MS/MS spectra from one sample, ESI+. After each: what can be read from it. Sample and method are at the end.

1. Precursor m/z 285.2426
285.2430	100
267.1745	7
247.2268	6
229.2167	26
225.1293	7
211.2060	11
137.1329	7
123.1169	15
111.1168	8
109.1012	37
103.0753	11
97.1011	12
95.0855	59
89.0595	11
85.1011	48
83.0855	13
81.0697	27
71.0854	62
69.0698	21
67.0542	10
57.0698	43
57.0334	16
Fragments: 95.0855 C7H11+, 71.0854 C5H11+. C17H33O3+; most likely C17H34O4 as [M+H-H2O]+. No structure assigned. Likely class: Glycerolipids. Estimated probability 0.85. It comes off at 1056 s.

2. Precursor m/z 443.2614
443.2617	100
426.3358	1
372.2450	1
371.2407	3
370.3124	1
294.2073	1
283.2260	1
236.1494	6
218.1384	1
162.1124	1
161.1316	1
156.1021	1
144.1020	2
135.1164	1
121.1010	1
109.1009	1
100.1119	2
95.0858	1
By mass alone: 162.1124 C7H16NO3+, 144.1020 C7H14NO2+, 100.1119 C6H14N+. It comes off at 868 s.

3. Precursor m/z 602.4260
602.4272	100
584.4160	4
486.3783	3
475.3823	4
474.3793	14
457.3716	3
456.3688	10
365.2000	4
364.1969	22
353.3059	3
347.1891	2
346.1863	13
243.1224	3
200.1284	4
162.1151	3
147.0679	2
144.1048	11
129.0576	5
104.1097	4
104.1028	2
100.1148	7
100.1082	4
Neutral losses: H2O to 584.4160, C6H10O4 to 456.3688. Candidate ion formulas, none certain: C32H60NO9+ 0.77. The first would be C32H59NO9 as [M+H]+. It comes off at 1077 s.

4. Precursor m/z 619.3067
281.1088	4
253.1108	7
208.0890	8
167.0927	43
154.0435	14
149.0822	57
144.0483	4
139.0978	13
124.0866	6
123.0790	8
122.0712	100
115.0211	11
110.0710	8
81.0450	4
By mass alone: 167.0927 C7H11N4O+, 149.0822 C7H9N4+, 122.0712 C6H8N3+. It comes off at 809 s.

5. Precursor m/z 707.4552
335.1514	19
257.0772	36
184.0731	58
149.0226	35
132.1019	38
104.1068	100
By mass alone: 132.1019 C6H14NO2+, 104.1068 C5H14NO+. Possible markers: 104.1068 (choline). It comes off at 1112 s.

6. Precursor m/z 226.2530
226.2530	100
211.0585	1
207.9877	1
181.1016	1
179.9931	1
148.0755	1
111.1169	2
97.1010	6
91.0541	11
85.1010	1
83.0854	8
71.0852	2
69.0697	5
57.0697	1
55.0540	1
Composition C15H32N+; not identified further. Estimated probability 1.00. It comes off at 856 s.

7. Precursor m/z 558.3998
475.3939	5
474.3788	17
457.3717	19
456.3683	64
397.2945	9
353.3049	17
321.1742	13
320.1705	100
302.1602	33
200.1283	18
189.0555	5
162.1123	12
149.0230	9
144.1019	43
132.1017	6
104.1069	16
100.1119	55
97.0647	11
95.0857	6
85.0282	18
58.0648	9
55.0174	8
Tentative composition C30H56NO8+. Estimated probability 0.51. It comes off at 1082 s.

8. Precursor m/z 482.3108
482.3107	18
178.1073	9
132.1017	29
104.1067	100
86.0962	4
Tentatively CCC=CCC=CCC=CCC=CCCC(=O)OCC(O)COC(OCC[N+](C)(C)C)C(=O)[O-] or a related isomer (C26H43NO7, [M+H]+). Estimated probability 0.51. It comes off at 813 s.

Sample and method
Source given for the study: environmental samples
Instrument: Q Exactive
Preparation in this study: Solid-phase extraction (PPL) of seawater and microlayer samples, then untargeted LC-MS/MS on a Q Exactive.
Material: total organic matter
Extract: solid-phase extraction (PPL)
Setting: seaspray mesocosm
Project: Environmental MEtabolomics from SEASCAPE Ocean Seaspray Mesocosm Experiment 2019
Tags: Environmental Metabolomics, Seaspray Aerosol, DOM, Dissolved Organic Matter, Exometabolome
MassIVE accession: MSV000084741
